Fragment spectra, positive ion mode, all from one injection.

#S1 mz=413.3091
mass 109.1017 | rel 100 | annotation C8H13+
mass 110.1042 | rel 8
mass 149.1330 | rel 6 | annotation C11H17+
mass 151.1133 | rel 3
mass 219.1761 | rel 76 | annotation C15H23O+
mass 219.2195 | rel 2
mass 220.1778 | rel 16
mass 221.1842 | rel 2
mass 413.3059 | rel 3 | annotation precursor
Annotation?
Best ion formula, uncertain: C27H41O3+. Retention time: 13.6 min.
Chance of each structure for C27H40O3 [M+H]+: CCCCC=CC(C)=CC=CC(=O)OC1CCC2CC(=O)C(=C(C)C)CC2(C)C1C (in silico), p=8% | CC=CCCC=CCCC=CC(=O)OC(=O)C=C(C)CCC=C(C)CCC=C(C)C, p=6% | something else, p=86%

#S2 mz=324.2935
mass 81.0699 | rel 68 | annotation C6H9+
mass 95.0865 | rel 78 | annotation C7H11+
mass 109.1009 | rel 86 | annotation C8H13+
mass 121.1024 | rel 35 | annotation C9H13+
mass 123.1182 | rel 46 | annotation C9H15+
mass 135.1198 | rel 21
mass 151.1482 | rel 21 | annotation C11H19+
mass 163.1140 | rel 33
mass 173.1375 | rel 27
mass 187.1525 | rel 21
mass 243.2122 | rel 35 | annotation C18H27+
mass 261.2244 | rel 37
mass 262.2285 | rel 24
mass 307.2647 | rel 100 | annotation C20H35O2+
Best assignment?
Ion formula C20H38NO2+; adduct and structure open. This scan alone may not settle the call. Retention time: 13.7 min.

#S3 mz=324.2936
mass 95.0870 | rel 65 | annotation C7H11+
mass 99.0836 | rel 17
mass 109.1016 | rel 78 | annotation C8H13+
mass 121.1007 | rel 25 | annotation C9H13+
mass 123.1200 | rel 64
mass 137.1337 | rel 33 | annotation C10H17+
mass 149.1360 | rel 45
mass 165.1285 | rel 18 | annotation C11H17O+
mass 173.1368 | rel 20
mass 187.1533 | rel 18
mass 243.2125 | rel 32 | annotation C18H27+
mass 261.2261 | rel 55
mass 307.2657 | rel 100 | annotation C20H35O2+
mass 308.2677 | rel 30
Which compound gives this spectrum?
Best ion formula, uncertain: C20H38NO2+. This scan alone may not settle the call. Retention time: 13.7 min.

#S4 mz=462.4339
mass 95.0864 | rel 20 | annotation C7H11+
mass 109.1021 | rel 22 | annotation C8H13+
mass 135.1182 | rel 22 | annotation C10H15+
mass 137.1331 | rel 33 | annotation C10H17+
mass 149.1343 | rel 20
mass 163.1499 | rel 23
mass 177.1642 | rel 15 | annotation C13H21+
mass 189.1668 | rel 12
mass 191.1816 | rel 54
mass 231.2137 | rel 14
mass 409.3820 | rel 100 | annotation C30H49+
mass 410.3880 | rel 35
mass 427.3910 | rel 31 | annotation C30H51O+
mass 428.3996 | rel 13
Which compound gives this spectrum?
Ion C30H56NO2+, likely [M+NH4]+ of C30H52O2; structure open. This scan alone may not settle the call. Retention time: 13.8 min.

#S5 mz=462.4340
mass 95.0861 | rel 17 | annotation C7H11+
mass 109.1016 | rel 14 | annotation C8H13+
mass 123.1190 | rel 13
mass 135.1183 | rel 24 | annotation C10H15+
mass 137.1341 | rel 26 | annotation C10H17+
mass 149.1341 | rel 27 | annotation C11H17+
mass 163.1485 | rel 21 | annotation C12H19+
mass 177.1655 | rel 21 | annotation C13H21+
mass 189.1673 | rel 17
mass 191.1818 | rel 49
mass 259.2436 | rel 14 | annotation C19H31+
mass 409.3832 | rel 100 | annotation C30H49+
mass 410.3871 | rel 30
mass 427.3924 | rel 33 | annotation C30H51O+
What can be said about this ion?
Ion C30H56NO2+, likely [M+NH4]+ of C30H52O2; structure open. This scan alone may not settle the call. Retention time: 13.8 min.

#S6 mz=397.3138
mass 81.0685 | rel 6 | annotation C6H9+
mass 95.0859 | rel 10 | annotation C7H11+
mass 107.0496 | rel 21 | annotation C7H7O+
mass 107.0860 | rel 11 | annotation C8H11+
mass 109.1007 | rel 10 | annotation C8H13+
mass 119.0862 | rel 8 | annotation C9H11+
mass 133.1024 | rel 6 | annotation C10H13+
mass 147.1184 | rel 9 | annotation C11H15+
mass 161.1325 | rel 7 | annotation C12H17+
mass 175.1513 | rel 6
mass 177.1290 | rel 43 | annotation C12H17O+
mass 203.1813 | rel 100 | annotation C15H23+
mass 204.1838 | rel 18
mass 397.3112 | rel 20 | annotation precursor
What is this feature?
Tentatively delta-Tocotrienol, CC(C)=CCCC(C)=CCCC(C)=CCCC1(C)CCc2cc(O)cc(C)c2O1 or a related isomer (C27H40O2, [M+H]+). This scan alone may not settle the call. Retention time: 13.9 min.
Chance of each structure for C27H40O2 [M+H]+: delta-Tocotrienol, CC(C)=CCCC(C)=CCCC(C)=CCCC1(C)CCc2cc(O)cc(C)c2O1, p=16% | something else, p=84%

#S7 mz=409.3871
mass 95.0863 | rel 13 | annotation C7H11+
mass 109.1012 | rel 17 | annotation C8H13+
mass 123.1182 | rel 17 | annotation C9H15+
mass 135.1187 | rel 21
mass 149.1341 | rel 28
mass 163.1484 | rel 12 | annotation C12H19+
mass 191.1814 | rel 69
mass 192.1851 | rel 13
mass 203.1814 | rel 36 | annotation C15H23+
mass 205.1967 | rel 44 | annotation C15H25+
mass 217.1962 | rel 24 | annotation C16H25+
mass 219.2117 | rel 12 | annotation C16H27+
mass 231.2130 | rel 14 | annotation C17H27+
mass 409.3829 | rel 100 | annotation precursor
What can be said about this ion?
Ion formula C30H49+; adduct and structure open. Possibly formed in the source. Retention time: 14.0 min.

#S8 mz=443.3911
mass 109.1011 | rel 33 | annotation C8H13+
mass 121.1025 | rel 23 | annotation C9H13+
mass 123.1184 | rel 36 | annotation C9H15+
mass 135.1175 | rel 23 | annotation C10H15+
mass 149.1327 | rel 27 | annotation C11H17+
mass 163.1500 | rel 27
mass 175.1493 | rel 30 | annotation C13H19+
mass 191.1454 | rel 30
mass 191.1814 | rel 31
mass 193.1592 | rel 33 | annotation C13H21O+
mass 301.2538 | rel 39 | annotation C21H33O+
mass 425.3771 | rel 100 | annotation C30H49O+
mass 426.3792 | rel 30
mass 443.3889 | rel 81 | annotation precursor
What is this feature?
Ion C30H51O2+, likely [M+H]+ of C30H50O2; structure open. This scan alone may not settle the call. Retention time: 14.1 min.
Chance of each structure for C30H50O2 [M+H]+: 29-Hydroxyfriedelan-3-one, CC1C(=O)CCC2C1(C)CCC1C2(C)CCC2(C)C3CC(C)(CO)CCC3(C)CCC12C, p=6% | CERIN, CC1C(=O)C(O)CC2C1(C)CCC1C2(C)CCC2(C)C3CC(C)(C)CCC3(C)CCC12C, p=4% | something else, p=90%

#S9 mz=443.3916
mass 95.0847 | rel 30 | annotation C7H11+
mass 109.1012 | rel 35 | annotation C8H13+
mass 123.1153 | rel 20 | annotation C9H15+
mass 137.1378 | rel 22
mass 163.1495 | rel 29 | annotation C12H19+
mass 175.1497 | rel 26 | annotation C13H19+
mass 189.1666 | rel 21
mass 191.1461 | rel 24
mass 191.1794 | rel 28 | annotation C14H23+
mass 193.1610 | rel 25
mass 301.2508 | rel 26 | annotation C21H33O+
mass 425.3760 | rel 100 | annotation C30H49O+
mass 426.3819 | rel 28
mass 443.3902 | rel 90 | annotation precursor
What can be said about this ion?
Ion C30H51O2+, likely [M+H]+ of C30H50O2; structure open. This scan alone may not settle the call. Retention time: 14.1 min.
Chance of each structure for C30H50O2 [M+H]+: 29-Hydroxyfriedelan-3-one, CC1C(=O)CCC2C1(C)CCC1C2(C)CCC2(C)C3CC(C)(CO)CCC3(C)CCC12C, p=6% | CERIN, CC1C(=O)C(O)CC2C1(C)CCC1C2(C)CCC2(C)C3CC(C)(C)CCC3(C)CCC12C, p=4% | something else, p=90%

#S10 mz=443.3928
mass 85.0638 | rel 20 | annotation C5H9O+
mass 95.0859 | rel 25 | annotation C7H11+
mass 109.1027 | rel 26 | annotation C8H13+
mass 165.0940 | rel 21
mass 175.1501 | rel 23
mass 191.1452 | rel 23
mass 191.1811 | rel 36 | annotation C14H23+
mass 193.1612 | rel 24
mass 247.2073 | rel 20 | annotation C17H27O+
mass 301.2560 | rel 23
mass 425.3757 | rel 85 | annotation C30H49O+
mass 426.3802 | rel 20
mass 441.3775 | rel 26
mass 443.3868 | rel 100 | annotation precursor
Which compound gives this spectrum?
Ion C30H51O2+, likely [M+H]+ of C30H50O2; structure open. This scan alone may not settle the call. Retention time: 14.1 min.
Chance of each structure for C30H50O2 [M+H]+: 29-Hydroxyfriedelan-3-one, CC1C(=O)CCC2C1(C)CCC1C2(C)CCC2(C)C3CC(C)(CO)CCC3(C)CCC12C, p=6% | CERIN, CC1C(=O)C(O)CC2C1(C)CCC1C2(C)CCC2(C)C3CC(C)(C)CCC3(C)CCC12C, p=4% | something else, p=90%

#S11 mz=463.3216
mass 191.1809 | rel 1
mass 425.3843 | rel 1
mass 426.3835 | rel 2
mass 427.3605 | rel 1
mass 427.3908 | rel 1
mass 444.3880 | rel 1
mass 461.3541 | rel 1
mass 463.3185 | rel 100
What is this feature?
Ion formula C29H44NaO3+; adduct and structure open. This ion alone may not settle the call. Retention time: 14.1 min.

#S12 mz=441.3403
mass 81.0699 | rel 16 | annotation C6H9+
mass 109.1031 | rel 16
mass 121.1027 | rel 13 | annotation C9H13+
mass 123.1182 | rel 18 | annotation C9H15+
mass 135.1196 | rel 15
mass 137.1340 | rel 18 | annotation C10H17+
mass 149.1352 | rel 28
mass 165.0923 | rel 100 | annotation C10H13O2+
mass 205.1252 | rel 24
mass 205.1956 | rel 14 | annotation C15H25+
mass 231.1418 | rel 28
mass 273.1862 | rel 14 | annotation C18H25O2+
mass 423.3274 | rel 54 | annotation C29H43O2+
mass 424.3306 | rel 19
What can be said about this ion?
Ion C29H45O3+, likely [M+H]+ of C29H44O3; structure open. Retention time: 14.1 min.
Chance of each structure for C29H44O3 [M+H]+: Vatiquinone, CC(C)=CCCC(C)=CCCC(C)=CCCC(C)(O)CCC1=C(C)C(=O)C(C)=C(C)C1=O, p=18% | 13'-hydroxy-alpha-tocotrienol, CC(=CCCC(C)=CCCC(C)=CCCC1(C)CCc2c(C)c(O)c(C)c(C)c2O1)CO, p=6% | something else, p=76%

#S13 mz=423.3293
mass 81.0704 | rel 23 | annotation C6H9+
mass 95.0851 | rel 21 | annotation C7H11+
mass 121.1010 | rel 14 | annotation C9H13+
mass 137.1339 | rel 29 | annotation C10H17+
mass 149.1328 | rel 35 | annotation C11H17+
mass 165.0932 | rel 100
mass 191.1100 | rel 15
mass 191.1813 | rel 37 | annotation C14H23+
mass 205.1235 | rel 27 | annotation C13H17O2+
mass 205.1974 | rel 15
mass 231.1391 | rel 19 | annotation C15H19O2+
mass 273.1818 | rel 14 | annotation C18H25O2+
mass 341.2510 | rel 14
mass 423.3264 | rel 54 | annotation precursor
Identity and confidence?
Ion formula C29H43O2+; adduct and structure open. Retention time: 14.2 min.
Chance of each structure for C29H44O3 [M+H-H2O]+: Vatiquinone, CC(C)=CCCC(C)=CCCC(C)=CCCC(C)(O)CCC1=C(C)C(=O)C(C)=C(C)C1=O, p=30% | something else, p=70%

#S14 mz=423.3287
mass 81.0696 | rel 23 | annotation C6H9+
mass 95.0849 | rel 23 | annotation C7H11+
mass 109.1011 | rel 30 | annotation C8H13+
mass 121.1021 | rel 20 | annotation C9H13+
mass 123.1171 | rel 19 | annotation C9H15+
mass 137.1347 | rel 20
mass 149.1337 | rel 41 | annotation C11H17+
mass 165.0929 | rel 100
mass 191.1844 | rel 30
mass 205.1253 | rel 35
mass 205.1952 | rel 64 | annotation C15H25+
mass 217.1959 | rel 22 | annotation C16H25+
mass 407.3676 | rel 23
mass 423.3266 | rel 67 | annotation precursor
Best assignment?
Ion formula C29H43O2+; adduct and structure open. Retention time: 14.2 min.
Chance of each structure for C29H44O3 [M+H-H2O]+: Vatiquinone, CC(C)=CCCC(C)=CCCC(C)=CCCC(C)(O)CCC1=C(C)C(=O)C(C)=C(C)C1=O, p=30% | something else, p=70%

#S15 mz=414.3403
mass 109.1009 | rel 18 | annotation C8H13+
mass 123.1176 | rel 14 | annotation C9H15+
mass 137.0611 | rel 100 | annotation C8H9O2+
mass 137.1334 | rel 26 | annotation C10H17+
mass 149.1347 | rel 21
mass 163.1495 | rel 30 | annotation C12H19+
mass 177.0938 | rel 95
mass 191.1091 | rel 35
mass 191.1814 | rel 30
mass 205.1253 | rel 22
mass 205.1950 | rel 15 | annotation C15H25+
mass 247.2456 | rel 15
mass 397.3108 | rel 54 | annotation C27H41O2+
mass 398.3163 | rel 12
What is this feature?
Tentatively delta-Tocotrienol, CC(C)=CCCC(C)=CCCC(C)=CCCC1(C)CCc2cc(O)cc(C)c2O1 or a related isomer (C27H40O2, [M+NH4]+). Retention time: 14.2 min.
Chance of each structure for C27H40O2 [M+NH4]+: delta-Tocotrienol, CC(C)=CCCC(C)=CCCC(C)=CCCC1(C)CCc2cc(O)cc(C)c2O1, p=13% | CC(C)=CCCC(C)=CCCC(C)=CCCC1(C)CCc2cc(O)c(C)cc2O1, p=5% | CC(C)=CCCC(C)=CCCC(C)=CCCC1(C)CCc2c(ccc(O)c2C)O1, p=4% | CC(C)=CCCC(C)=CCCC(C)=CCCC1(C)CCc2c(C)ccc(O)c2O1, p=3% | something else, p=75%

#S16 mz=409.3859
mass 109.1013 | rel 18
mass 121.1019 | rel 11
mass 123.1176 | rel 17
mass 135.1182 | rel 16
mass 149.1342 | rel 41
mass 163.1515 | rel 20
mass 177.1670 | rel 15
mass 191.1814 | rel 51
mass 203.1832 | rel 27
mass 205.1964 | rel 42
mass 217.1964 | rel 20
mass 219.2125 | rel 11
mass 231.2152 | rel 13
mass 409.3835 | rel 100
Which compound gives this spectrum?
The ion at 205.1964 would be the monomer if this is a proton-bound dimer. Fragments with one fitting formula: 135.1182 C10H15+, 123.1176 C9H15+, 121.1019 C9H13+. Retention time: 14.2 min.

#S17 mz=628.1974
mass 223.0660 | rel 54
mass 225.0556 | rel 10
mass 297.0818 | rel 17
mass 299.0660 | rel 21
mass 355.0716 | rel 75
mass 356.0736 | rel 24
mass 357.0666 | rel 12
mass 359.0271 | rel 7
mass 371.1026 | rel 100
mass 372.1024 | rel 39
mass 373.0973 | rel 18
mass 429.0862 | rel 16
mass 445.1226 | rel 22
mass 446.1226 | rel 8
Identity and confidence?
Reads as siloxane background ion. Retention time: 14.2 min.

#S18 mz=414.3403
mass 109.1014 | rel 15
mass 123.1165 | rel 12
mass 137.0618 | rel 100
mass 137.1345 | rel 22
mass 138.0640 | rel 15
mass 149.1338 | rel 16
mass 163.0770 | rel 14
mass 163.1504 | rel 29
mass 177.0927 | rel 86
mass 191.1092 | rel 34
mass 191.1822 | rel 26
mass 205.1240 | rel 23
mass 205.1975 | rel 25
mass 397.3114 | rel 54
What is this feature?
Neutral losses: NH3 to 397.3114. Fragments with one fitting formula: 149.1338 C11H17+, 109.1014 C8H13+. Candidate ion formulas, none certain: C24H48NO2S+, score 0.18. Retention time: 14.2 min.

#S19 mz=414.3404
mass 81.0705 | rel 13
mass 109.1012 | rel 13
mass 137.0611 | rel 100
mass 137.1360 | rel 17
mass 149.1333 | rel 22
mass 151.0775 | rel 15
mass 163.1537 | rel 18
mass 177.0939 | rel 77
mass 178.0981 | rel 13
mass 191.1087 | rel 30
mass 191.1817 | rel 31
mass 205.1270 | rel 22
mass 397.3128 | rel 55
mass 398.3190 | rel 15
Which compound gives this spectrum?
Neutral losses: NH3 to 397.3128. Fragments with one fitting formula: 163.1537 C6H19N4O+, 149.1333 C11H17+, 81.0705 C6H9+. Candidate ion formulas, none certain: C24H48NO2S+, score 0.19. Retention time: 14.3 min.

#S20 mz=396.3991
mass 97.1003 | rel 2
mass 128.1099 | rel 2
mass 135.1188 | rel 3
mass 170.1582 | rel 2
mass 177.0944 | rel 2
mass 205.1973 | rel 2
mass 303.3121 | rel 6
mass 321.3160 | rel 17 | annotation C22H41O+
mass 322.3156 | rel 3
mass 338.3432 | rel 100 | annotation C22H44NO+
mass 338.3905 | rel 2
mass 339.3441 | rel 15
mass 379.2492 | rel 2
Identity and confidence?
Best ion formula, uncertain: C24H50N3O+. This ion alone may not settle the call. Retention time: 14.3 min.

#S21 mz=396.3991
mass 97.1015 | rel 4
mass 135.1154 | rel 2
mass 268.2641 | rel 2
mass 303.3057 | rel 3
mass 321.3172 | rel 15 | annotation C22H41O+
mass 322.3236 | rel 3
mass 338.3442 | rel 100 | annotation C22H44NO+
mass 339.3456 | rel 15
What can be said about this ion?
Best ion formula, uncertain: C24H50N3O+. This ion alone may not settle the call. Retention time: 14.3 min.

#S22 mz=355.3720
mass 83.0866 | rel 4
mass 95.0854 | rel 3
mass 97.1017 | rel 5 | annotation C7H13+
mass 109.1024 | rel 3
mass 111.1171 | rel 5 | annotation C8H15+
mass 114.0925 | rel 3
mass 128.1091 | rel 3
mass 149.1346 | rel 3
mass 156.1405 | rel 3
mass 303.3069 | rel 9
mass 321.3166 | rel 22
mass 322.3203 | rel 6
mass 338.3442 | rel 100 | annotation C22H44NO+
mass 339.3468 | rel 25
Which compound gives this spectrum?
Tentatively the lipid FA 22:1 amide (C22H43NO, [M+NH4]+). This ion alone may not settle the call. Retention time: 14.3 min.

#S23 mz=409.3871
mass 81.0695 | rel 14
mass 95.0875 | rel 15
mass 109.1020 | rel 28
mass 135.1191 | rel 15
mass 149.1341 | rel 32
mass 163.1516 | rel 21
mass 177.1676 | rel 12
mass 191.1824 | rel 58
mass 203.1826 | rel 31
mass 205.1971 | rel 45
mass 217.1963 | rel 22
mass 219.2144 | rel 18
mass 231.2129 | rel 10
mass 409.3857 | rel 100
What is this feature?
Best ion formula, uncertain: C30H49+. This scan alone may not settle the call. Retention time: 14.3 min.

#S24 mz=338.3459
mass 83.0864 | rel 6 | annotation C6H11+
mass 95.0857 | rel 8 | annotation C7H11+
mass 97.1021 | rel 12 | annotation C7H13+
mass 100.0770 | rel 6 | annotation C5H10NO+
mass 109.1020 | rel 7 | annotation C8H13+
mass 111.1188 | rel 7
mass 123.1181 | rel 6 | annotation C9H15+
mass 135.1195 | rel 9
mass 149.1339 | rel 7 | annotation C11H17+
mass 163.1511 | rel 6
mass 303.3076 | rel 18
mass 321.3172 | rel 28 | annotation C22H41O+
mass 322.3213 | rel 7
mass 338.3433 | rel 100 | annotation precursor
What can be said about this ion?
Ion C22H44NO+, likely [M+H]+ of C22H43NO; structure open. Retention time: 14.3 min.

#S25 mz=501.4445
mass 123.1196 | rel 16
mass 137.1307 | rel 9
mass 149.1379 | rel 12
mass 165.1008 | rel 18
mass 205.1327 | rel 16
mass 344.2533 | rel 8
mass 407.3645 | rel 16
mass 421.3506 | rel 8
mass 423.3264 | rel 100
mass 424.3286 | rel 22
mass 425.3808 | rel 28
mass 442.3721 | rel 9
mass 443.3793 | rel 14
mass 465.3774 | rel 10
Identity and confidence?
Fragments with one fitting formula: 149.1379 C5H17N4O+. Retention time: 14.4 min.

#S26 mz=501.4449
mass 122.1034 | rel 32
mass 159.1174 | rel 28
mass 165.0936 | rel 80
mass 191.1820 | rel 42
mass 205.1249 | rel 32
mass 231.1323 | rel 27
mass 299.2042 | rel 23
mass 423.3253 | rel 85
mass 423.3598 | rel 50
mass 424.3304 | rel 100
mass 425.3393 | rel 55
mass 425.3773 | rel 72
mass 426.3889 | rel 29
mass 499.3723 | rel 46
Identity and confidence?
No confident match or formula. Retention time: 14.4 min.

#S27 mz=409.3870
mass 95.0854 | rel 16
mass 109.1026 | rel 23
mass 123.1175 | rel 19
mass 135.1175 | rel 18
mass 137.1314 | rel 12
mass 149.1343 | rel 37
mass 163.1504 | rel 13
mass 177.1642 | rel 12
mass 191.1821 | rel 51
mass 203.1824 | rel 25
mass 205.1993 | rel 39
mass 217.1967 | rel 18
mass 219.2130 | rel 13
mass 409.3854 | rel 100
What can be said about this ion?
Ion formula C30H49+; adduct and structure open. This scan alone may not settle the call. Retention time: 14.5 min.

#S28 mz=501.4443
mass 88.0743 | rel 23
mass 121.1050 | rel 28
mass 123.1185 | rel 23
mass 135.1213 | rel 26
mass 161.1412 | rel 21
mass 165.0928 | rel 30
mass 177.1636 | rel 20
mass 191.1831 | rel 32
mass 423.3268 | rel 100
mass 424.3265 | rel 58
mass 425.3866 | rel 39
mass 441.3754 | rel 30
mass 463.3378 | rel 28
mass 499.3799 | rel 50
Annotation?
Fragments with one fitting formula: 161.1412 C6H17N4O+, 123.1185 C9H15+, 88.0743 C4H10NO+. Retention time: 14.5 min.

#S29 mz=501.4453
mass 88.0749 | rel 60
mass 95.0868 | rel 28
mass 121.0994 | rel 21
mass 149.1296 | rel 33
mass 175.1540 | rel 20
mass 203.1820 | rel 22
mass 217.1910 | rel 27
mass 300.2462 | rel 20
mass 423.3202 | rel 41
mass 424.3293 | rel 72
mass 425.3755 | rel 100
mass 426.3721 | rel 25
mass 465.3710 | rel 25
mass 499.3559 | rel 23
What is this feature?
Fragments with one fitting formula: 95.0868 C7H11+, 88.0749 C4H10NO+. Retention time: 14.5 min.

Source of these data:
Instrument: Maxis II q-TOF
Preparation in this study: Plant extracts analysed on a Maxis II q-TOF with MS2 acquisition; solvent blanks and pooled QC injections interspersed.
Run type: pooled QC
Data set: Various plant parts
Accession: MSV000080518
